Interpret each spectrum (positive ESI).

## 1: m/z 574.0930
strong (>30%): 136.062 [C5H6N5+] 428.036 [C10H16N5O10P2+]
medium (5-30%): 97.028 [C5H5O2+] 232.082 348.070
Assignment: C16H26N5O14P2+; most likely C16H25N5O14P2 as [M+H]+. No structure assigned. Confidence 0.98. Observed at 149 s.
Candidates for C16H25N5O14P2 [M+H]+, with the chance of each: 27% CC1OC(OP(=O)(O)OP(=O)(O)OCC2OC(n3cnc4c(N)ncnc43)C(O)C2O)C(O)C(O)C1O; 5% CC(OP(=O)(OCC1OC(n2cnc3c(N)ncnc32)C(O)C1O)OP(=O)(O)O)C(O)C(O)C(O)C=O; 68% something else

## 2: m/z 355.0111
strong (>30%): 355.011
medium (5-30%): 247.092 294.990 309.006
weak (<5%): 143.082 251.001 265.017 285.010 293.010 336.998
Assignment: Precursor loses CH2O2 to 309.006, C2H4O2 to 294.990. Observed at 153 s.

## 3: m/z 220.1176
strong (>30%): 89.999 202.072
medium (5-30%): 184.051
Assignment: Ion formula C9H18NO5+; adduct and structure open. A better scan would help confirm this. Much of the strong signal is not assigned to this ion. Observed at 162 s.

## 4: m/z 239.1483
strong (>30%): 133.086 [C6H13O3+] 178.042
medium (5-30%): 177.112 [C8H17O4+ loss of C2H6O2] 179.045 195.123 [C8H19O5+ loss of C2H4O] 211.086
weak (<5%): 114.066 136.061 151.096 [C6H15O4+ loss of C4H8O2]
Assignment: [M+H]+ of C10H22O6; a weak lead is pentaethylene glycol, OCCOCCOCCOCCOCCO or something close to it. Confidence 0.64. Observed at 188 s.
Candidates for C10H22O6 [M+H]+, with the chance of each: 45% pentaethylene glycol, OCCOCCOCCOCCOCCO; 55% something else

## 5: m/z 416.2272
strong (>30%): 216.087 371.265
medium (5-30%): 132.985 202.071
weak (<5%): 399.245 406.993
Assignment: Ion formula C20H34NO8+; adduct and structure open. A better scan would help confirm this. Much of the strong signal is not assigned to this ion. Observed at 191 s.

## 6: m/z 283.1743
strong (>30%): 119.049 [C8H7O+] 133.086 [C6H13O3+ (piece *CCOCCOCCO)]
medium (5-30%): 177.112 [C8H17O4+ (piece *CCOCCOCCOCCO)] 195.123 [C8H19O5+ (piece *OCCOCCOCCOCCO)] 239.149 [C10H23O6+ loss of C2H4O] 241.097 283.175 [precursor]
Assignment: [M+H]+ of C12H26O7, probably Hexaethylene glycol, OCCOCCOCCOCCOCCOCCO. Likely class: Organooxygen compounds. Confidence 0.82. Observed at 192 s.
Candidates for C12H26O7 [M+H]+, with the chance of each: 82% Hexaethylene glycol, OCCOCCOCCOCCOCCOCCO; 18% something else

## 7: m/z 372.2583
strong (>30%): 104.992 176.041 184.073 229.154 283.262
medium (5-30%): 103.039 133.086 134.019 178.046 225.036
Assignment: Small ions: 133.086 C6H13O3+, 103.039 C4H7O3+. Commonly read as 133.086 (polyethylene glycol unit), though other structures fit. Observed at 195 s.

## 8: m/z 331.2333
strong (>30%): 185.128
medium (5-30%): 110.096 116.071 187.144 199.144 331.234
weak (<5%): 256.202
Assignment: Candidate ion formulas, none certain: C15H31N4O4+ 0.87. The first would be C15H30N4O4 as [M+H]+. Assuming C15H31N4O4+: fragment formulas: 256.202 C13H26N3O2+, 199.144 C10H19N2O2+, 187.144 C9H19N2O2+, 185.128 C9H17N2O2+, 116.071 C5H10NO2+, 110.096 C7H12N+. Observed at 231 s.

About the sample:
Organism: Papio anubis
Mass spectrometer: LTQ Orbitrap Velos (Thermo Scientific)
Sample metadata: material: fetal cardiac tissue
Project: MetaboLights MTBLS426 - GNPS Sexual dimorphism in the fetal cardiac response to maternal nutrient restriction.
Tags: Papio anubis
